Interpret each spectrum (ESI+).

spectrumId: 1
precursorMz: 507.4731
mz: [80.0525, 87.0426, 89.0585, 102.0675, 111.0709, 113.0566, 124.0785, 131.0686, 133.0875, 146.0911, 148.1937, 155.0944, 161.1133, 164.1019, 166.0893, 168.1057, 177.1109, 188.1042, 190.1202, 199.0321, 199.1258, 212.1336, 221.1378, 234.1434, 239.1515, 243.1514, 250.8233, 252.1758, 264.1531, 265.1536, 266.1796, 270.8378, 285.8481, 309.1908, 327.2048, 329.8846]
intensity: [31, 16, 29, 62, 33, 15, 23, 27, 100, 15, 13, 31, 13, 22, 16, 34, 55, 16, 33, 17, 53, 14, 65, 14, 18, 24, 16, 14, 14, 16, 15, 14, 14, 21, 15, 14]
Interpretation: Small ions: 146.0911 C5H12N3O2+, 89.0585 C4H9O2+, 87.0426 C4H7O2+. No formula scored well. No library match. It comes off at 4.4 min.

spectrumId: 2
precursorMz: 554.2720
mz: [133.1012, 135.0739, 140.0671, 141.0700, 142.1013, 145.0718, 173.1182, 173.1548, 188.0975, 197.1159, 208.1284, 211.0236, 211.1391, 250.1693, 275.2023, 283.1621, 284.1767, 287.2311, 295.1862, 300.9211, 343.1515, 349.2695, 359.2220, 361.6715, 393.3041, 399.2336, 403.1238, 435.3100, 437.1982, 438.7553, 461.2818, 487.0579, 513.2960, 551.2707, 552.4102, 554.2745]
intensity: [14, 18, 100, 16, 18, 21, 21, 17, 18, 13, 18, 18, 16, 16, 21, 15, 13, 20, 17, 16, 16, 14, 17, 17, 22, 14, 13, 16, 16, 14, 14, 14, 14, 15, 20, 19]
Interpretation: Small ions: 173.1548 C10H21O2+, 133.1012 C10H13+. No formula scored well. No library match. It comes off at 5.4 min.

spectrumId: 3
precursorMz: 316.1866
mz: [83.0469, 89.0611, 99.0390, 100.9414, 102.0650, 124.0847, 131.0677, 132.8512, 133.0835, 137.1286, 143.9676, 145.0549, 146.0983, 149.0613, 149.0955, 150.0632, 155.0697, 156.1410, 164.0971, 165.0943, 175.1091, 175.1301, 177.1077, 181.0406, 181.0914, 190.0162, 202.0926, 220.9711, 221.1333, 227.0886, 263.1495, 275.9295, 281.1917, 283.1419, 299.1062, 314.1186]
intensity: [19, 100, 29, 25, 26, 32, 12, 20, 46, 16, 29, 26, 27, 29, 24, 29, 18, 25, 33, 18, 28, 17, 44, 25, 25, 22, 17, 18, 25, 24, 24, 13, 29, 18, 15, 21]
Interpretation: Small ions: 102.0650 C3H8N3O+, 89.0611 C4H9O2+. No formula scored well. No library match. It comes off at 3.0 min.

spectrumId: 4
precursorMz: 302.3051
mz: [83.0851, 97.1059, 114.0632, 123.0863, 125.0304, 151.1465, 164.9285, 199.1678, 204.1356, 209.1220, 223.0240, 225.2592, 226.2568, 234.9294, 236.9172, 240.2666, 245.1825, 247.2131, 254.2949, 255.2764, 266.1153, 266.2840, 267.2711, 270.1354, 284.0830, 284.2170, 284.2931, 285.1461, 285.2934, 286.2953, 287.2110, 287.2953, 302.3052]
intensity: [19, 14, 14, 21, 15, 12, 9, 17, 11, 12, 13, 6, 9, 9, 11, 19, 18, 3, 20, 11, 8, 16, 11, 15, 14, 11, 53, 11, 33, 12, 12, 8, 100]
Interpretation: Best ion formula, uncertain: C18H40NO2+. Much of the strong signal is not assigned to this ion. It comes off at 5.8 min.

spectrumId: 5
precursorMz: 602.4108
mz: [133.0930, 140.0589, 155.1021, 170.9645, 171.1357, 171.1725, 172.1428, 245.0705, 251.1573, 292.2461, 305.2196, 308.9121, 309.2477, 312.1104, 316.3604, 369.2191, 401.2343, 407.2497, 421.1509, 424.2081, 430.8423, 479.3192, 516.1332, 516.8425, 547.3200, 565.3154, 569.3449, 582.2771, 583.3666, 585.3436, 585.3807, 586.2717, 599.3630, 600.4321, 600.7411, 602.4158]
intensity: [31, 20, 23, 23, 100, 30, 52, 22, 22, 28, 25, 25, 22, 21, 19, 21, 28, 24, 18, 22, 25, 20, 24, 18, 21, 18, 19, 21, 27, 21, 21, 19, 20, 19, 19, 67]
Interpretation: Neutral losses: NH3 to 585.3807. Small ions: 172.1428 C8H18N3O+. No formula scored well. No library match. It comes off at 5.1 min.

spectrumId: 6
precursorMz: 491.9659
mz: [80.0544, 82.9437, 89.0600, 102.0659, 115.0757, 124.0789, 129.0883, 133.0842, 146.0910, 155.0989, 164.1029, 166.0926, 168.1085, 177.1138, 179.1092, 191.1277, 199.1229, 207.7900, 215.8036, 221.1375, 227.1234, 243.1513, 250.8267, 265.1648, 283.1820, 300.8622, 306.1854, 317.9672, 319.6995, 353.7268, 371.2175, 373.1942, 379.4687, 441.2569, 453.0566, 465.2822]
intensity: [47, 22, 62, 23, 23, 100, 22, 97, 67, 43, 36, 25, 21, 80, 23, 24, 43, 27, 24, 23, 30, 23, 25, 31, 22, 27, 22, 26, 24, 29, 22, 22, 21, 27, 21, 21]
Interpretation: Small ions: 146.0910 C5H12N3O2+, 89.0600 C4H9O2+. No formula scored well. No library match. It comes off at 4.3 min.

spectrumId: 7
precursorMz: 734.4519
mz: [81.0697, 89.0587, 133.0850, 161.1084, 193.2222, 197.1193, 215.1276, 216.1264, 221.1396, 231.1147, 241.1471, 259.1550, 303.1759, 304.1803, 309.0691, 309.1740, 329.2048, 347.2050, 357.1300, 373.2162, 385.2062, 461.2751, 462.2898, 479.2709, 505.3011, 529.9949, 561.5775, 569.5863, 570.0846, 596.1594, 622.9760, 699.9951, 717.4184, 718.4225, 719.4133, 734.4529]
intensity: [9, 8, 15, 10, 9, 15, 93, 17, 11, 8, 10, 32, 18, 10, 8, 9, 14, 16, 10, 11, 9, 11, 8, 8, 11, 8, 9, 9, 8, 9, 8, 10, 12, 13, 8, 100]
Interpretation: Small ions: 89.0587 C4H9O2+, 81.0697 C6H9+. No formula scored well. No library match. It comes off at 4.1 min.

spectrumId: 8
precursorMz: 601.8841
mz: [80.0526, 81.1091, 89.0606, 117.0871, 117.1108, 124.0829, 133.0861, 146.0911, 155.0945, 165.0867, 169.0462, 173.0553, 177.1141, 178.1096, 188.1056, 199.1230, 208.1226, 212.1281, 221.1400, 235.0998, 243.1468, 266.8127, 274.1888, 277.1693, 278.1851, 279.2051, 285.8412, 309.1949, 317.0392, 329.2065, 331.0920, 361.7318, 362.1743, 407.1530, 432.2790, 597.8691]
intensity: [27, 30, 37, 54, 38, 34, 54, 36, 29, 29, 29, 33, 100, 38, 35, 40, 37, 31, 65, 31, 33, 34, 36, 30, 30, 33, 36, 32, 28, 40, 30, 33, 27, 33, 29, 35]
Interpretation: Small ions: 146.0911 C5H12N3O2+, 89.0606 C4H9O2+. No formula scored well. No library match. It comes off at 4.2 min.

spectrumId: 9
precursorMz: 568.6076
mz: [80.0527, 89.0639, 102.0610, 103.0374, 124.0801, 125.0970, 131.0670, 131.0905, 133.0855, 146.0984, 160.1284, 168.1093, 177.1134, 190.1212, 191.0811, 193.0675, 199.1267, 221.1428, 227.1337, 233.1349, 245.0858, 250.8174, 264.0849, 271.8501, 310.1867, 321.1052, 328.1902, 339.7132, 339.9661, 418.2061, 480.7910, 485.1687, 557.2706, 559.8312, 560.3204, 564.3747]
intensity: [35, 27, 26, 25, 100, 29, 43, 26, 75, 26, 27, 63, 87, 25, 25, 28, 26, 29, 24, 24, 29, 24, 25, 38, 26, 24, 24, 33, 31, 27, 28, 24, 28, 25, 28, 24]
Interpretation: Small ions: 125.0970 C8H13O+, 103.0374 C4H7O3+. No formula scored well. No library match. It comes off at 4.2 min.

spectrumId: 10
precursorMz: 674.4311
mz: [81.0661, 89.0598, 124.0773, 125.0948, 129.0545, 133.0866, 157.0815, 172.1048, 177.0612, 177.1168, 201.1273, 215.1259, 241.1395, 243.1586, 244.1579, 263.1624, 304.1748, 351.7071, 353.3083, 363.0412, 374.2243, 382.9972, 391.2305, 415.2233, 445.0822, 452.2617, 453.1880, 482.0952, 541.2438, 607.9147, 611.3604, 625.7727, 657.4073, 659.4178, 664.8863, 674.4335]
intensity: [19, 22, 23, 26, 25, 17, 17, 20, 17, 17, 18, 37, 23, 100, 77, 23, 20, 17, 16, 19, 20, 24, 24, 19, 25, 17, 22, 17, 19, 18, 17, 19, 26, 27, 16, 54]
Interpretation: Neutral losses: NH3 to 657.4073. Small ions: 89.0598 C4H9O2+. No formula scored well. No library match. It comes off at 4.9 min.

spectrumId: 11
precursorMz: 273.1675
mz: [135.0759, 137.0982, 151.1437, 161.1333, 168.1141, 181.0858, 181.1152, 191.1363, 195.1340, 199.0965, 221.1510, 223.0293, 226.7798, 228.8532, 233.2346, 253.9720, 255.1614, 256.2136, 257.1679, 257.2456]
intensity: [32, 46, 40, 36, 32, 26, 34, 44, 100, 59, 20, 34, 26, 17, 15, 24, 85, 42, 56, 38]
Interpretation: Best ion formula, uncertain: C14H25O5+. Another ion of the same compound would help confirm this. Much of the strong signal is not assigned to this ion. It comes off at 4.6 min.

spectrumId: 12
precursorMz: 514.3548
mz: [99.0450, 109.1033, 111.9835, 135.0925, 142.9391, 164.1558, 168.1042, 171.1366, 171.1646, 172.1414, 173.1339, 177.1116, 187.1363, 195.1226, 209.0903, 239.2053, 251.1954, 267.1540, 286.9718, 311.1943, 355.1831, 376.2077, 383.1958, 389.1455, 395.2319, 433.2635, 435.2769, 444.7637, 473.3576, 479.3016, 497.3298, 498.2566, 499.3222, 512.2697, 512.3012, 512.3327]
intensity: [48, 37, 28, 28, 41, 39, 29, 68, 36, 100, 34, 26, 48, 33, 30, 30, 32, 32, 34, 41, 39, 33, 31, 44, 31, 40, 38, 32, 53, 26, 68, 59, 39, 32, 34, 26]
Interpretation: Neutral losses: NH3 to 497.3298. Small ions: 99.0450 C5H7O2+. No formula scored well. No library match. It comes off at 5.1 min.

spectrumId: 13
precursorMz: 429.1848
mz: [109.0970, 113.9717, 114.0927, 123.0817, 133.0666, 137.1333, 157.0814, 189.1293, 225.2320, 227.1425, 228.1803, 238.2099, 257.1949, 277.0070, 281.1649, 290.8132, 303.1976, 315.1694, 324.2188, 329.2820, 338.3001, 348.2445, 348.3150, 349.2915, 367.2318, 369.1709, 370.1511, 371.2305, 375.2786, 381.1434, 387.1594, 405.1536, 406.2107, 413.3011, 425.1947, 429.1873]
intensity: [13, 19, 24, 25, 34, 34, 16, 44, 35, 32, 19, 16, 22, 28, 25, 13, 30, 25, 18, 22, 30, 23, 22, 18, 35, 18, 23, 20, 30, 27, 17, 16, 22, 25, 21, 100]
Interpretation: Small ions: 137.1333 C10H17+, 123.0817 C8H11O+. No formula scored well. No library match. It comes off at 5.9 min.

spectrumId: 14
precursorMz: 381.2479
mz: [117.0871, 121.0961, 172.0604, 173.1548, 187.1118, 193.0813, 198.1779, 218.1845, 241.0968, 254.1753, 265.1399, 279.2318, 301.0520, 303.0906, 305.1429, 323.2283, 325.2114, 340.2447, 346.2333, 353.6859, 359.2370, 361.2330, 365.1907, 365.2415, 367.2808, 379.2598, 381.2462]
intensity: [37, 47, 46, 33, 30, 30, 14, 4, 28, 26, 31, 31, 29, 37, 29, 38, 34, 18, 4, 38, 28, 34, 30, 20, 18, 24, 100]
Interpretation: Small ions: 173.1548 C10H21O2+, 121.0961 C4H13N2O2+. No formula scored well. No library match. It comes off at 4.8 min.

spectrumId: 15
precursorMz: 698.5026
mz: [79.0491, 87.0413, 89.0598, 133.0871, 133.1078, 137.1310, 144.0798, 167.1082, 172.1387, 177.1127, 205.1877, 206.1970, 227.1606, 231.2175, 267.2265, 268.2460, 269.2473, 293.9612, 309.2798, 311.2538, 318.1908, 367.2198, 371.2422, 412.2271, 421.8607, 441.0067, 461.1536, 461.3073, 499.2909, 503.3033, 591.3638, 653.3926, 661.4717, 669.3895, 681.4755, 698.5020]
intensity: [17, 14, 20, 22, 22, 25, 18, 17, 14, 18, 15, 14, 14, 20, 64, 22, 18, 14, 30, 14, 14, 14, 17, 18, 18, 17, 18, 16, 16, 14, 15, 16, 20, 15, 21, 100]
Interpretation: Neutral losses: NH3 to 681.4755. Small ions: 89.0598 C4H9O2+. No formula scored well. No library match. It comes off at 7.1 min.

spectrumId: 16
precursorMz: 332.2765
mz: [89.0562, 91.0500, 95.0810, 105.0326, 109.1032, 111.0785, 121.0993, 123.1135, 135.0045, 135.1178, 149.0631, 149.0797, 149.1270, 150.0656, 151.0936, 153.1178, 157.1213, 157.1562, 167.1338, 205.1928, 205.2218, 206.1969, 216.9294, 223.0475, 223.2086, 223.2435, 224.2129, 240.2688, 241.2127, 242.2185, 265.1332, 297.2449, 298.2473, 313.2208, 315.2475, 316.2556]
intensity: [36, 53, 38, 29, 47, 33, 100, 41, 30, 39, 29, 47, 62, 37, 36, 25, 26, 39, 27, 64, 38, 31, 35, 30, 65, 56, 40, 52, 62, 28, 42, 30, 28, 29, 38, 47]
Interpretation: Best ion formula, uncertain: C18H38NO4+. A better scan would help confirm this. Much of the strong signal is not assigned to this ion. It comes off at 6.7 min.

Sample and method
Sample origin: Homo sapiens
Instrument: maXis
Treatment: no beauty products
Method: C18 positive ESI, maXis Q-TOF
Material: skin swab, Face
Time: week 1.5
Clinical group: healthy
Project: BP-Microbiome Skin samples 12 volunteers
